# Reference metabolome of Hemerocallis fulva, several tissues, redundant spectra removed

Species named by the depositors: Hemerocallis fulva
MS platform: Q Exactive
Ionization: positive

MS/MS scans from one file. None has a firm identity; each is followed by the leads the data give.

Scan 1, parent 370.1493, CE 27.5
55.055 192 C4H7+
69.034 182 C4H5O+
70.066 508 C4H8N+
79.055 128 C6H7+
80.050 180 C5H6N+
81.034 659 C5H5O+
81.071 138 C6H9+
82.066 130 C5H8N+
91.055 134 C7H7+
97.089 159
98.061 599 C5H8NO+
120.081 170 C8H10N+
134.097 124 C9H12N+
148.112 196 C10H14N+
164.107 122 C10H14NO+
254.102 125 C12H16NO5+
352.141 154
370.150 999 C17H24NO8+ (precursor)
Which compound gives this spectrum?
Tentative composition C17H24NO8+. (p = 0.85)

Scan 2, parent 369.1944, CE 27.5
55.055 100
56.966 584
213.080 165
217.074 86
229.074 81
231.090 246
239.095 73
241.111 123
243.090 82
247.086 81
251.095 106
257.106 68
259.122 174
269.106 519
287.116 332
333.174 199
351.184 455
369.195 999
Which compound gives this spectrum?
Likely calcium adduct ion: CaC18H33O5+. (p = 0.58)

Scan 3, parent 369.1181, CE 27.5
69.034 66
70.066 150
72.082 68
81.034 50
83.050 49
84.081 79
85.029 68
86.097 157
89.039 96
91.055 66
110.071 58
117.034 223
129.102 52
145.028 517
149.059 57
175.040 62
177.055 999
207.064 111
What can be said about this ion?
Fragments with one fitting formula: 129.102 C6H13N2O+, 110.071 C5H8N3+, 91.055 C7H7+, 89.039 C7H5+, 85.029 C4H5O2+, 84.081 C5H10N+.

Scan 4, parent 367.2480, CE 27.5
55.055 622 C4H7+
67.055 518 C5H7+
79.055 999 C6H7+
81.071 479 C6H9+
83.050 279 C5H7O+
91.055 493 C7H7+
93.070 488 C7H9+
95.086 325 C7H11+
97.102 323 C7H13+
105.070 586 C8H9+
107.049 306 C7H7O+
107.086 803 C8H11+
109.102 317 C8H13+
119.086 457 C9H11+
125.096 298 C8H13O+
149.096 798 C10H13O+
275.201 860 C18H27O2+ (C3H8O3 lost)
349.237 452 C21H33O4+ (H2O lost)
What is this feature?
A weak lead: MG 18:4;O, C21H34O5, [M+H]+. (p = 0.70)

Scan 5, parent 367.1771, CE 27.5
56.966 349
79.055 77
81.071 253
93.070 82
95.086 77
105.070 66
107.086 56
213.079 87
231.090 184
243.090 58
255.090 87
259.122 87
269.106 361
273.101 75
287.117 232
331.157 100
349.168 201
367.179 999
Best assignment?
Likely metal adduct ion. (p = 0.56)

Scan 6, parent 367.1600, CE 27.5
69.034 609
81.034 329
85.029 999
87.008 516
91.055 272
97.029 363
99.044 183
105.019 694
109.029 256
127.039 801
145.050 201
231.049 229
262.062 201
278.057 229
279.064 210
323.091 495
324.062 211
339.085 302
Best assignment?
Fragments with one fitting formula: 145.050 C6H9O4+, 127.039 C6H7O3+, 109.029 C6H5O2+, 105.019 C3H5O4+, 99.044 C5H7O2+, 97.029 C5H5O2+.

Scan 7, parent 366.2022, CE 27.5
60.045 226 C2H6NO+
81.071 23
85.029 37
86.097 705 C5H12N+
87.056 187 C3H7N2O+
93.070 27
109.102 31
120.081 435 C8H10N+
128.107 87 C7H14NO+
162.092 35
166.086 136 C9H12NO2+
173.129 999 C8H17N2O2+
201.124 246 C9H17N2O3+
207.113 159 C11H15N2O2+
230.154 27
235.109 32
292.191 52 C17H26NO3+ (CH2N2O2 lost)
361.038 31
Annotation?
Tentatively Ser-Leu-Phe, CC(C)CC(NC(=O)C(N)CO)C(=O)NC(Cc1ccccc1)C(=O)O or a related isomer (C18H27N3O5, [M+H]+). Class: Polypeptides. (p = 0.53).
Possible structures for C18H27N3O5 [M+H]+ (probability): Ser-Leu-Phe, CC(C)CC(NC(=O)C(N)CO)C(=O)NC(Cc1ccccc1)C(=O)O, p=26%; Ser-Ile-Phe, CCC(C)C(NC(=O)C(N)CO)C(=O)NC(Cc1ccccc1)C(=O)O, p=7%; none of these, p=67%

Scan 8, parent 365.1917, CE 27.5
69.034 215 C4H5O+
69.071 421 C5H9+
81.034 207 C5H5O+
84.081 184 C5H10N+
86.097 999 C5H12N+
96.045 246 C5H6NO+
104.107 484 C5H14NO+
146.045 351 C5H8NO4+
163.039 288 C9H7O3+
185.042 271
203.053 513
213.123 218 C10H17N2O3+
214.107 303 C10H16NO4+
231.134 583 C10H19N2O4+
232.118 311 C10H18NO5+
249.144 898 C10H21N2O5+
261.145 210 C11H21N2O5+
323.101 224
Best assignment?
Tentative composition C15H29N2O8+. This spectrum alone may not be enough to confirm it. (p = 0.61)

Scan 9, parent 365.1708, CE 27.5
69.034 128 C4H5O+
81.071 113 C6H9+
93.070 199 C7H9+
105.070 183 C8H9+
107.086 210 C8H11+
119.086 96 C9H11+
135.117 105 C10H15+
145.101 97 C11H13+
152.071 977 C8H10NO2+
163.112 97 C11H15O+
166.086 544 C9H12NO2+
194.081 999 C10H12NO3+
212.092 949 C10H14NO4+
243.138 121 C16H19O2+
255.113 265 C15H15N2O2+
261.148 164 C16H21O3+
301.118 92 C16H17N2O4+ (C2H8O2 lost)
347.149 89
Best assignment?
Tentative composition C18H25N2O6+. (p = 0.84)

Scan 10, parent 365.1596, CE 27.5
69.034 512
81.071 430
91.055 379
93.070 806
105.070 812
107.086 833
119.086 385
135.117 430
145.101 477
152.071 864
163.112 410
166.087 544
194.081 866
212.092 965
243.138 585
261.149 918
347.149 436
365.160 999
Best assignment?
Neutral losses: H2O to 347.149. Fragments with one fitting formula: 166.087 C9H12NO2+, 163.112 C11H15O+, 152.071 C8H10NO2+, 145.101 C11H13+, 135.117 C10H15+, 119.086 C9H11+, 107.086 C8H11+, 105.070 C8H9+. Formula candidates: C16H27N2NaO4P+ (91% of fragment height).

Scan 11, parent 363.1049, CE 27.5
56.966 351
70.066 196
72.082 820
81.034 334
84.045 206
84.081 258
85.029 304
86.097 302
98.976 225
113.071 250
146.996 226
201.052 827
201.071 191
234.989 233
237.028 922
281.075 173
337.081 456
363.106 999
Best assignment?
Neutral losses: C6H10O5 to 201.052. Fragments with one fitting formula: 113.071 C5H9N2O+, 86.097 C5H12N+, 85.029 C4H5O2+, 84.081 C5H10N+, 81.034 C5H5O+.

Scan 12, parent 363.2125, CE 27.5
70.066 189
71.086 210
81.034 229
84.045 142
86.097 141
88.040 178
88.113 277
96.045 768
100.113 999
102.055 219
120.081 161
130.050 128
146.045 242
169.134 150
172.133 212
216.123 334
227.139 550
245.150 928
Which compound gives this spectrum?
Fragments with one fitting formula: 172.133 C9H18NO2+, 169.134 C9H17N2O+, 146.045 C5H8NO4+, 130.050 C5H8NO3+, 120.081 C8H10N+, 102.055 C4H8NO2+, 100.113 C6H14N+, 96.045 C5H6NO+. Formula candidates: C16H31N2O7+ (67% of fragment height).

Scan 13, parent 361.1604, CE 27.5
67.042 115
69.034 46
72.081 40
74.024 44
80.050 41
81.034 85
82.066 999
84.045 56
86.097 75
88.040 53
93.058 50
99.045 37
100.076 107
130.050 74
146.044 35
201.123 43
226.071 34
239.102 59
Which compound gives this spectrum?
Fragments with one fitting formula: 130.050 C5H8NO3+, 100.076 C5H10NO+, 88.040 C3H6NO2+, 86.097 C5H12N+.

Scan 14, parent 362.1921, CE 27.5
71.086 230 C5H11+
74.024 107 C2H4NO2+
82.029 269 C4H4NO+
84.045 373 C4H6NO+
86.097 114 C5H12N+
88.113 719 C5H14N+
96.045 94 C5H6NO+
100.040 71 C4H6NO2+
130.050 62 C5H8NO3+
146.045 304 C5H8NO4+
152.107 74 C9H14NO+
169.134 999 C9H17N2O+
187.144 61 C9H19N2O2+
215.139 363 C10H19N2O3+
216.123 570 C10H18NO4+
233.150 808 C10H21N2O4+
257.077 72
362.191 73 C15H28N3O7+ (precursor)
Which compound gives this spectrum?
Ion C15H28N3O7+, likely [M+H]+ of C15H27N3O7; structure open. (p = 0.79)

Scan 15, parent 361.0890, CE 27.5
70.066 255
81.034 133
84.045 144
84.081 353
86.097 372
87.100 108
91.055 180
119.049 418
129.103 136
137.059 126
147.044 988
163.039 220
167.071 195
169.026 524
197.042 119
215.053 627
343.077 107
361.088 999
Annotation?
Fragments with one fitting formula: 167.071 C9H11O3+, 129.103 C6H13N2O+, 91.055 C7H7+, 84.081 C5H10N+, 84.045 C4H6NO+, 81.034 C5H5O+.

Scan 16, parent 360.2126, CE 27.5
69.071 121 C5H9+
70.066 18
85.040 15
86.097 702 C5H12N+
88.040 137 C3H6NO2+
96.081 45 C6H10N+
98.024 31
98.097 17
110.097 18
132.102 53 C6H14NO2+
138.091 24
141.102 126 C7H13N2O+
142.086 24
156.102 184 C8H14NO2+
183.113 45 C9H15N2O2+
184.097 18
201.123 999 C9H17N2O3+
229.118 172 C10H17N2O4+
Identity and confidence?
Tentatively Asp-Leu-Ile, CCC(C)C(NC(=O)C(CC(C)C)NC(=O)C(N)CC(=O)O)C(=O)O or a related isomer (C16H29N3O6, [M+H]+). Class: Polypeptides. (p = 0.51).
Possible structures for C16H29N3O6 [M+H]+ (probability): Asp-Ile-Ile, CCC(C)C(NC(=O)C(NC(=O)C(N)CC(=O)O)C(C)CC)C(=O)O, p=11%; Asp-Leu-Ile, CCC(C)C(NC(=O)C(CC(C)C)NC(=O)C(N)CC(=O)O)C(=O)O, p=8%; Asp-Leu-Leu, CC(C)CC(NC(=O)C(CC(C)C)NC(=O)C(N)CC(=O)O)C(=O)O, p=7%; Asp-Ile-Leu, CCC(C)C(NC(=O)C(N)CC(=O)O)C(=O)NC(CC(C)C)C(=O)O, p=7%; none of these, p=67%

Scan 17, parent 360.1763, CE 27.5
69.071 92 C5H9+
70.066 98 C4H8N+
74.024 86 C2H4NO2+
82.029 47 C4H4NO+
84.045 259 C4H6NO+
84.081 58 C5H10N+
86.097 999 C5H12N+
99.056 41 C4H7N2O+
118.050 47 C4H8NO3+
122.097 105 C8H12N+
130.050 86 C5H8NO3+
146.045 66 C5H8NO4+
150.092 104 C9H12NO+
167.118 205 C9H15N2O+
213.123 196 C10H17N2O3+
214.107 242 C10H16NO4+
231.134 430 C10H19N2O4+
360.176 53 C15H26N3O7+ (precursor)
What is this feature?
Ion C15H26N3O7+, likely [M+H]+ of C15H25N3O7; structure open. (p = 0.76)

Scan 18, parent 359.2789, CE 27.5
55.055 262 C4H7+
67.055 310 C5H7+
69.071 447 C5H9+
81.071 999 C6H9+
93.070 393 C7H9+
95.086 757 C7H11+
97.029 145 C5H5O2+
97.101 223 C7H13+
107.086 361 C8H11+
109.102 259 C8H13+
111.081 178 C7H11O+
121.101 266 C9H13+
123.117 578 C9H15+
135.116 166 C10H15+
137.133 182 C10H17+
139.112 162 C9H15O+
149.132 367 C11H17+
305.248 361 C20H33O2+ (3 H2O lost)
Identity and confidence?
Ion C20H39O5+, likely [M+H]+ of C20H38O5; structure open. (p = 0.73)

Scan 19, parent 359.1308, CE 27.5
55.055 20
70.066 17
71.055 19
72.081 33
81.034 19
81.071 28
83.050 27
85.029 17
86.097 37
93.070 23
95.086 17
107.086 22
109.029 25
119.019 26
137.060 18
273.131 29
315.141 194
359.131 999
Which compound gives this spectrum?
Neutral losses: CO2 to 315.141, C3H2O3 to 273.131. Fragments with one fitting formula: 137.060 C8H9O2+, 109.029 C6H5O2+, 107.086 C8H11+, 95.086 C7H11+, 93.070 C7H9+, 86.097 C5H12N+, 81.034 C5H5O+.

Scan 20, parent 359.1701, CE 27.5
55.055 247 C4H7+
67.055 271 C5H7+
69.034 488 C4H5O+
69.071 999 C5H9+
81.034 312 C5H5O+
81.071 409 C6H9+
85.029 253 C4H5O2+
91.055 239 C7H7+
93.070 408 C7H9+
95.086 332 C7H11+
97.029 201 C5H5O2+
105.070 344 C8H9+
107.086 392 C8H11+
111.081 321 C7H11O+
119.086 259 C9H11+
121.101 285 C9H13+
219.138 250 C14H19O2+
237.149 248 C14H21O3+
Best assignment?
Ion C17H27O8+, likely [M+H]+ of C17H26O8; structure open. (p = 0.87)

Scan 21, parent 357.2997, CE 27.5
55.055 658 C4H7+
57.071 348 C4H9+
67.055 749 C5H7+
69.071 897 C5H9+
79.055 514 C6H7+
81.071 872 C6H9+
83.086 644 C6H11+
93.070 600 C7H9+
95.086 798 C7H11+
97.102 396 C7H13+
107.086 470 C8H11+
109.101 483 C8H13+
121.101 999 C9H13+
135.117 705 C10H15+
149.132 347 C11H17+
247.242 771 C18H31+
265.253 696 C18H33O+ (C3H8O3 lost)
339.288 512
What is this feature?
A weak lead: MG 18:1, C21H40O4, [M+H]+. (p = 0.51)

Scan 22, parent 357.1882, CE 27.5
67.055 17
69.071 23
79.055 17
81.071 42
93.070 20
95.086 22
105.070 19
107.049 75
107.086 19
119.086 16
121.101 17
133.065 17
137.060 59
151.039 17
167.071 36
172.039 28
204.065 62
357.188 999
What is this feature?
Fragments with one fitting formula: 121.101 C9H13+, 119.086 C9H11+, 107.086 C8H11+, 107.049 C7H7O+, 105.070 C8H9+, 93.070 C7H9+.

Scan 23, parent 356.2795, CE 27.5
55.055 67 C4H7+
60.045 242 C2H6NO+
67.055 210 C5H7+
69.071 71 C5H9+
79.055 77 C6H7+
81.071 309 C6H9+
93.071 55 C7H9+
95.086 219 C7H11+
105.070 42 C8H9+
107.086 48 C8H11+
109.102 114 C8H13+
121.101 42 C9H13+
154.123 42 C9H16NO+
158.154 51 C9H20NO+
296.259 88 C18H34NO2+ (C2H4O2 lost)
314.268 100
333.191 79
356.280 999 C20H38NO4+ (precursor)
Annotation?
Ion C20H38NO4+, likely [M+H]+ of C20H37NO4; structure open. (p = 0.78)

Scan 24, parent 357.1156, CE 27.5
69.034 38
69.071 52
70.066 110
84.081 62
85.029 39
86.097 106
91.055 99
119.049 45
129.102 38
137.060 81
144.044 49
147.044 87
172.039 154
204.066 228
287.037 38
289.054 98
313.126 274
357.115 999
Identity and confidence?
Neutral losses: CO2 to 313.126, C5H8 to 289.054. Fragments with one fitting formula: 129.102 C6H13N2O+, 91.055 C7H7+, 84.081 C5H10N+.

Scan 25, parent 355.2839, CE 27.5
55.055 341 C4H7+
67.055 839 C5H7+
69.071 480 C5H9+
79.055 339 C6H7+
81.071 999 C6H9+
83.086 290 C6H11+
91.055 232 C7H7+
93.070 375 C7H9+
95.086 896 C7H11+
97.102 189 C7H13+
107.086 263 C8H11+
109.102 422 C8H13+
121.101 350 C9H13+
123.117 229 C9H15+
133.102 199 C10H13+
245.226 475 C18H29+
263.237 482 C18H31O+ (C3H8O3 lost)
337.274 310 C21H37O3+ (H2O lost)
Annotation?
Ion C21H39O4+, likely [M+H]+ of C21H38O4; structure open. (p = 0.97)
